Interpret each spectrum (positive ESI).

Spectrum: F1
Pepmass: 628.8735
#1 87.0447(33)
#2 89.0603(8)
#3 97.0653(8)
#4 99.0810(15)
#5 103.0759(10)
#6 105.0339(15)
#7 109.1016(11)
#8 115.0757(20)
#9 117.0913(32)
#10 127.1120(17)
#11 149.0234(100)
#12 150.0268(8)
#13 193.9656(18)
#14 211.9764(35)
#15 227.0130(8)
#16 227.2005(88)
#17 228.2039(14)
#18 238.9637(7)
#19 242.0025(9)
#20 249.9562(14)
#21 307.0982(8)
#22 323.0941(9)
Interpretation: By mass alone: 89.0603 C4H9O2+, 87.0447 C4H7O2+. Retention time: 41.7 min.

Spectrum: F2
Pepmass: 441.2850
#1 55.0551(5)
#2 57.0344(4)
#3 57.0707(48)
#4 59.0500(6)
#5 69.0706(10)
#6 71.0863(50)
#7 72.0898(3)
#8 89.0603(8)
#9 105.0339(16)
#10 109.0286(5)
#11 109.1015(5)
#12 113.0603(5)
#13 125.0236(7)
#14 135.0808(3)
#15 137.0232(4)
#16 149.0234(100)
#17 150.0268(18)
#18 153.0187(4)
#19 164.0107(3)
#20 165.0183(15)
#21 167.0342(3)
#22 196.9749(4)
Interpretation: By mass alone: 89.0603 C4H9O2+, 71.0863 C5H11+, 69.0706 C5H9+, 59.0500 C3H7O+, 57.0707 C4H9+, 55.0551 C4H7+. Retention time: 41.7 min.

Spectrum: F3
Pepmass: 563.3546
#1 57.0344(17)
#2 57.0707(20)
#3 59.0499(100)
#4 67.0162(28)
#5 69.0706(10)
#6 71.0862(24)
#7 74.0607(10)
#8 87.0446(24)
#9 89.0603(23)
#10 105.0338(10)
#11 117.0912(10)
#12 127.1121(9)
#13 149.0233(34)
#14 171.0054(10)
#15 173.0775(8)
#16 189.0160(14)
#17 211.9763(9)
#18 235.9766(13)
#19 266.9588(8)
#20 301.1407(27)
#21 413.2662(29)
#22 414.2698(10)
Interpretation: By mass alone: 89.0603 C4H9O2+, 87.0446 C4H7O2+, 74.0607 C3H8NO+, 71.0862 C5H11+, 69.0706 C5H9+, 59.0499 C3H7O+, 57.0707 C4H9+, 57.0344 C3H5O+. Often a marker: 89.0603 (polyethylene glycol unit); isomers are possible. Retention time: 41.6 min.

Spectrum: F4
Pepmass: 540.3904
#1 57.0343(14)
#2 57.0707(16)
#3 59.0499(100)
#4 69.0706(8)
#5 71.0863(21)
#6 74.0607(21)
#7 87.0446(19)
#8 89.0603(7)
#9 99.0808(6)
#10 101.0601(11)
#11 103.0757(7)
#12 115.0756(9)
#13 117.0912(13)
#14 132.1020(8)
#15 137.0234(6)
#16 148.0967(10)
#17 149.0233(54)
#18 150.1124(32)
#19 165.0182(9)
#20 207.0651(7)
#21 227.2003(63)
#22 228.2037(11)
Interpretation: By mass alone: 150.1124 C6H16NO3+, 148.0967 C6H14NO3+, 89.0603 C4H9O2+, 87.0446 C4H7O2+, 74.0607 C3H8NO+, 71.0863 C5H11+, 69.0706 C5H9+, 59.0499 C3H7O+, 57.0707 C4H9+, 57.0343 C3H5O+. Retention time: 41.7 min.

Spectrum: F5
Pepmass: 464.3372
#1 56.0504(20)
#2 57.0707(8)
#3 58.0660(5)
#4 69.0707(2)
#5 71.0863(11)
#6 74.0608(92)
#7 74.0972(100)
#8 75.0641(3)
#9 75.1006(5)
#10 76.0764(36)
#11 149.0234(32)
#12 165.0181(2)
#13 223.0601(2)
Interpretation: Tentative formulas, best first: C27H46NO5+, score 0.71; C24H50NO5S+, score 0.10. If right, neutral C27H45NO5, [M+H]+. Assuming C27H46NO5+: assigned ions: 76.0764 C3H10NO+, 74.0972 C4H12N+, 74.0608 C3H8NO+, 71.0863 C5H11+, 58.0660 C3H8N+, 57.0707 C4H9+, 56.0504 C3H6N+. Retention time: 41.7 min.

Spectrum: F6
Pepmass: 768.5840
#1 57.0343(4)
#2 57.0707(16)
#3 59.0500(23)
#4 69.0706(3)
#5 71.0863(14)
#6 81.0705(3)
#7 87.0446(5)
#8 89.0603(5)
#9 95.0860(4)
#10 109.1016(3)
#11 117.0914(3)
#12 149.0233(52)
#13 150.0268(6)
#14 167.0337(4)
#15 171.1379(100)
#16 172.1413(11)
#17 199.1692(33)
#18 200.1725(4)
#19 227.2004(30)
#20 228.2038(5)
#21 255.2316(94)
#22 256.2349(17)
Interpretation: C40H82NO12+; most likely C40H78O12 as [M+NH4]+. No structure assigned. This scan alone may not settle the call. Confidence 0.77. Retention time: 41.6 min.
Ranked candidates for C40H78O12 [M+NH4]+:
- CCCCCCCCCCCC(=O)OCCOCCOCCOCCOCCOCCOCCOCCOCCOC(=O)CCCCCCCCC 0.32
- CCCCCCCCCCCCCC(=O)OCCOCCOCCOCCOCCOCCOCCOCCOCCOC(=O)CCCCCCC (in silico) 0.06
- none of these 0.62
Assigned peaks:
- m/z 255.2316 C16H31O2+
- m/z 227.2004 C14H27O2+
- m/z 199.1692 C12H23O2+
- m/z 171.1379 C10H19O2+
- m/z 89.0603 C4H9O2+
- m/z 87.0446 C4H7O2+
- m/z 71.0863 C5H11+
- m/z 59.0500 C3H7O+
- m/z 57.0707 C4H9+

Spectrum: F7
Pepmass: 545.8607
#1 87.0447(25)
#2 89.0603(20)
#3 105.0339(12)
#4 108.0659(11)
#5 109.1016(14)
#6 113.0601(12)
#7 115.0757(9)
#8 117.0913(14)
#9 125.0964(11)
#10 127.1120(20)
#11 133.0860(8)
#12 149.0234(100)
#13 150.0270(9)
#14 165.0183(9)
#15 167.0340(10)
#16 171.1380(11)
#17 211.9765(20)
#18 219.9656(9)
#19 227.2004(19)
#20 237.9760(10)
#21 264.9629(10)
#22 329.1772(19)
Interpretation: By mass alone: 108.0659 C3H10NO3+, 89.0603 C4H9O2+, 87.0447 C4H7O2+. Often a marker: 89.0603 (polyethylene glycol unit); isomers are possible. Retention time: 41.9 min.

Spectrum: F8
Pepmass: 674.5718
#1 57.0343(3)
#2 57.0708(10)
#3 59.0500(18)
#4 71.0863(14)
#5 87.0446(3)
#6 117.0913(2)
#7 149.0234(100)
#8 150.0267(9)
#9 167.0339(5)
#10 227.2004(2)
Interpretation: By mass alone: 71.0863 C5H11+, 59.0500 C3H7O+, 57.0708 C4H9+. Retention time: 41.8 min.

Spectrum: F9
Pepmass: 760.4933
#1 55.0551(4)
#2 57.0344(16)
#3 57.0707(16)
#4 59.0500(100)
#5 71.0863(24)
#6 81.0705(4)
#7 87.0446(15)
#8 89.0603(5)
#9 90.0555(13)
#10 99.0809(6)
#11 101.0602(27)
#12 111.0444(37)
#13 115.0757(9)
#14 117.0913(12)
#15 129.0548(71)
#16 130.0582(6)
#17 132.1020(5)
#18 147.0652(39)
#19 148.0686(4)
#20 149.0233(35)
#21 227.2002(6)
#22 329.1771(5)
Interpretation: By mass alone: 90.0555 C3H8NO2+, 87.0446 C4H7O2+, 71.0863 C5H11+, 59.0500 C3H7O+, 57.0707 C4H9+, 57.0344 C3H5O+. Retention time: 41.7 min.

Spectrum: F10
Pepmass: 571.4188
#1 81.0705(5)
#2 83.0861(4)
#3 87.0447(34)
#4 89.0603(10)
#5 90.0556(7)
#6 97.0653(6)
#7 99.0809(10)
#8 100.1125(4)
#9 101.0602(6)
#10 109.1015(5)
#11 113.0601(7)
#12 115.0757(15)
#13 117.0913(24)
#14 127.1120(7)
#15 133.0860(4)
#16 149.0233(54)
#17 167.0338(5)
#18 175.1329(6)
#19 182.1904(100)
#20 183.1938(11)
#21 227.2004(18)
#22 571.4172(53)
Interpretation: By mass alone: 90.0556 C3H8NO2+, 89.0603 C4H9O2+, 87.0447 C4H7O2+. Retention time: 41.7 min.

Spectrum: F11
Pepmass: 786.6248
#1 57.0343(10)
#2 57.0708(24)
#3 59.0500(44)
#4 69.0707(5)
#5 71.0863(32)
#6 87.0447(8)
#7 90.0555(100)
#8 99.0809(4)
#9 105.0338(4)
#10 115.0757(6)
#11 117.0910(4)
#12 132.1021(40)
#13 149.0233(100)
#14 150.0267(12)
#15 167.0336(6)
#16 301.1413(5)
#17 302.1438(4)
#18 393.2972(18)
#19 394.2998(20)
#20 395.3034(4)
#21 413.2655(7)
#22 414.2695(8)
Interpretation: By mass alone: 90.0555 C3H8NO2+, 87.0447 C4H7O2+, 71.0863 C5H11+, 59.0500 C3H7O+, 57.0708 C4H9+, 57.0343 C3H5O+. Retention time: 41.8 min.

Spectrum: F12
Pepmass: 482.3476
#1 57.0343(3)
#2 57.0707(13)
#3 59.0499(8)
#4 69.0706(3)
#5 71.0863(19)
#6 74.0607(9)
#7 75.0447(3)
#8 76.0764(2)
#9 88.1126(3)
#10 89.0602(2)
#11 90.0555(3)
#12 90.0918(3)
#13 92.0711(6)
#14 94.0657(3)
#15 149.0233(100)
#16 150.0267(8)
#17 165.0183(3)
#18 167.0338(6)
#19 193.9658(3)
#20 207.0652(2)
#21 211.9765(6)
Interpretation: By mass alone: 92.0711 C3H10NO2+, 74.0607 C3H8NO+, 71.0863 C5H11+, 59.0499 C3H7O+, 57.0707 C4H9+. Retention time: 41.5 min.

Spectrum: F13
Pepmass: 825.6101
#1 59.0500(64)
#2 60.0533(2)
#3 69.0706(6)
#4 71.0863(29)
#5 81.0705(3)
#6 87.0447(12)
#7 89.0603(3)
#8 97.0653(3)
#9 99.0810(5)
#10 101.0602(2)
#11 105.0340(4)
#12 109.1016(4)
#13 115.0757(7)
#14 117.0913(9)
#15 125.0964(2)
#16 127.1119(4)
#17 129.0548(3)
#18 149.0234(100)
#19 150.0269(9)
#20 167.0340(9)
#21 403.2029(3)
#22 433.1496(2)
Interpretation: By mass alone: 87.0447 C4H7O2+, 71.0863 C5H11+, 69.0706 C5H9+, 59.0500 C3H7O+. Retention time: 41.6 min.

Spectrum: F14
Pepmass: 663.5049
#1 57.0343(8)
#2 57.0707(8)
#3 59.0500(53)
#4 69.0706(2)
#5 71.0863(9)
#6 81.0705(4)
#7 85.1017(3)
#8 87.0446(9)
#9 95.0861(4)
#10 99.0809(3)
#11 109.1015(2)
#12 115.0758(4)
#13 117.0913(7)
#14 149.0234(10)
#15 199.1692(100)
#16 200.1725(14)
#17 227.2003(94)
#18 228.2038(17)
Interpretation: Tentative formulas, best first: C36H71O10+, score 0.17. By mass alone: 87.0446 C4H7O2+, 71.0863 C5H11+, 59.0500 C3H7O+, 57.0707 C4H9+, 57.0343 C3H5O+. Retention time: 41.8 min.

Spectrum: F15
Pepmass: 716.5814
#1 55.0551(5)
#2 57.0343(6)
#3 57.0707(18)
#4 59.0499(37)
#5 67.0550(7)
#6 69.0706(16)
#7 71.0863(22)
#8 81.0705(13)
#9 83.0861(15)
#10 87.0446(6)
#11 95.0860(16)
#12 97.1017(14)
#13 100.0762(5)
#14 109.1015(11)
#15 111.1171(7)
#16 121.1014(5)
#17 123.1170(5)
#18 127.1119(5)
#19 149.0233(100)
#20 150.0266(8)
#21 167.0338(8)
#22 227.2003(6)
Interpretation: By mass alone: 111.1171 C8H15+, 97.1017 C7H13+, 87.0446 C4H7O2+, 83.0861 C6H11+, 81.0705 C6H9+, 71.0863 C5H11+, 69.0706 C5H9+, 67.0550 C5H7+, 59.0499 C3H7O+, 57.0707 C4H9+, 57.0343 C3H5O+. Retention time: 41.8 min.

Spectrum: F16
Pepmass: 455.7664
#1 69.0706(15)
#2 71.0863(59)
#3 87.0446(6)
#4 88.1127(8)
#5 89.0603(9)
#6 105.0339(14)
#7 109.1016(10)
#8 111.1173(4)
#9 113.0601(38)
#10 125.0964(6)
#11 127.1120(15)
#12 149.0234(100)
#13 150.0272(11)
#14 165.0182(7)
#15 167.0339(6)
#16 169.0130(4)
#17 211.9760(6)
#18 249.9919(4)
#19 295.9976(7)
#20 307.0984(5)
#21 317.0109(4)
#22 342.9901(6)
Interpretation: By mass alone: 89.0603 C4H9O2+, 88.1127 C5H14N+, 87.0446 C4H7O2+, 71.0863 C5H11+, 69.0706 C5H9+. Retention time: 41.7 min.

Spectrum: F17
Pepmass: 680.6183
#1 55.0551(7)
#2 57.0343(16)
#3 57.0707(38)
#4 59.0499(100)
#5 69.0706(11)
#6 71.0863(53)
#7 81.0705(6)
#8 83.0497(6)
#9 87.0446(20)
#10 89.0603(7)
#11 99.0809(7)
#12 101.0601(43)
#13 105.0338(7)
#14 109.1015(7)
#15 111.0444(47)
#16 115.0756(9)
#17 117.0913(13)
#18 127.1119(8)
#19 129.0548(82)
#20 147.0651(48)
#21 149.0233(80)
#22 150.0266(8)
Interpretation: By mass alone: 89.0603 C4H9O2+, 87.0446 C4H7O2+, 81.0705 C6H9+, 71.0863 C5H11+, 69.0706 C5H9+, 59.0499 C3H7O+, 57.0707 C4H9+, 57.0343 C3H5O+, 55.0551 C4H7+. Retention time: 41.6 min.

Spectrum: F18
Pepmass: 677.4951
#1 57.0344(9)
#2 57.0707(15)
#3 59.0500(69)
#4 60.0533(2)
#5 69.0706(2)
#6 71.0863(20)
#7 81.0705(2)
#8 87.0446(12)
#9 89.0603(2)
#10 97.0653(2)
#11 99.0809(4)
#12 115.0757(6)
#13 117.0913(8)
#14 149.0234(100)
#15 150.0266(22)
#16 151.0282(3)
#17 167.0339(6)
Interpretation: By mass alone: 87.0446 C4H7O2+, 71.0863 C5H11+, 59.0500 C3H7O+, 57.0707 C4H9+, 57.0344 C3H5O+. Retention time: 41.8 min.

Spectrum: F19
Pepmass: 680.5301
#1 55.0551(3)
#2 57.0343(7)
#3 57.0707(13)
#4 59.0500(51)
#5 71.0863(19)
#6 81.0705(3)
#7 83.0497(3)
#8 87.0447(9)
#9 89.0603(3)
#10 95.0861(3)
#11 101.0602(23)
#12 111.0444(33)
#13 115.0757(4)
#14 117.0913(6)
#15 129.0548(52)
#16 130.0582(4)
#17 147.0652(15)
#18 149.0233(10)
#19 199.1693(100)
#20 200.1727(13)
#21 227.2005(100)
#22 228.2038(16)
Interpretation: Tentative composition C36H74NO10+. Confidence 0.64. Retention time: 41.8 min.
Assigned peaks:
- m/z 227.2005 C14H27O2+
- m/z 199.1693 C12H23O2+
- m/z 147.0652 C6H11O4+
- m/z 129.0548 C6H9O3+
- m/z 117.0913 C6H13O2+
- m/z 111.0444 C6H7O2+
- m/z 101.0602 C5H9O2+
- m/z 87.0447 C4H7O2+
- m/z 71.0863 C5H11+
- m/z 59.0500 C3H7O+
- m/z 57.0707 C4H9+
- m/z 57.0343 C3H5O+

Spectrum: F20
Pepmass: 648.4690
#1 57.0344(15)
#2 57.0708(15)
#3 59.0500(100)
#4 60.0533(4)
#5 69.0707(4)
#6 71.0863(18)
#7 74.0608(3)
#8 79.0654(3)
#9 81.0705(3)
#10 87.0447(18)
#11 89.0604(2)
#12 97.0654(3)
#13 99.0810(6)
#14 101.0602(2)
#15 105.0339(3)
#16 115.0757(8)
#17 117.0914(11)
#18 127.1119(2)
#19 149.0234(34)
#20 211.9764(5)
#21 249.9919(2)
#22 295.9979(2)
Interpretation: Tentative composition C34H66NO10+. This spectrum alone may not be enough to confirm it. Confidence 0.55. Retention time: 41.9 min.
Assigned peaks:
- m/z 117.0914 C6H13O2+
- m/z 115.0757 C6H11O2+
- m/z 99.0810 C6H11O+
- m/z 87.0447 C4H7O2+
- m/z 71.0863 C5H11+
- m/z 69.0707 C5H9+
- m/z 59.0500 C3H7O+
- m/z 57.0708 C4H9+
- m/z 57.0344 C3H5O+

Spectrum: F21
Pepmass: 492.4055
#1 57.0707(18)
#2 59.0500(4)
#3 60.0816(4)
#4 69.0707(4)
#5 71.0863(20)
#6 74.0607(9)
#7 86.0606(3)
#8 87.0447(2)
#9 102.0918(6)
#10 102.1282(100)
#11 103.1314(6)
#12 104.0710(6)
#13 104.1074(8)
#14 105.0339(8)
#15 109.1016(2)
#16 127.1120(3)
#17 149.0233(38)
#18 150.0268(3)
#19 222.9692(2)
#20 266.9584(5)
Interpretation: Tentative composition C30H54NO4+. This spectrum alone may not be enough to confirm it. Confidence 0.67. Retention time: 41.9 min.
Assigned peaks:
- m/z 105.0339 C7H5O+
- m/z 71.0863 C5H11+
- m/z 69.0707 C5H9+
- m/z 57.0707 C4H9+

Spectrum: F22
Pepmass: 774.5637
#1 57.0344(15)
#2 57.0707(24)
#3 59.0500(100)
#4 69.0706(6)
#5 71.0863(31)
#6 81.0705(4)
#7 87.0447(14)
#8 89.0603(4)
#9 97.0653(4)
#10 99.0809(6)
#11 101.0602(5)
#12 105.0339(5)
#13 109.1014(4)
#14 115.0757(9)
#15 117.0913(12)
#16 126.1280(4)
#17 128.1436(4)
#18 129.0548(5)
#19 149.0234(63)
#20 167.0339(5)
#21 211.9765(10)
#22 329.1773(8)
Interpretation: By mass alone: 87.0447 C4H7O2+, 71.0863 C5H11+, 69.0706 C5H9+, 59.0500 C3H7O+, 57.0707 C4H9+, 57.0344 C3H5O+. Retention time: 41.6 min.

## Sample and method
Sample origin: Theonella swinhoei
Instrument: Q Exactive
Strain: yellow chemotype
Dataset: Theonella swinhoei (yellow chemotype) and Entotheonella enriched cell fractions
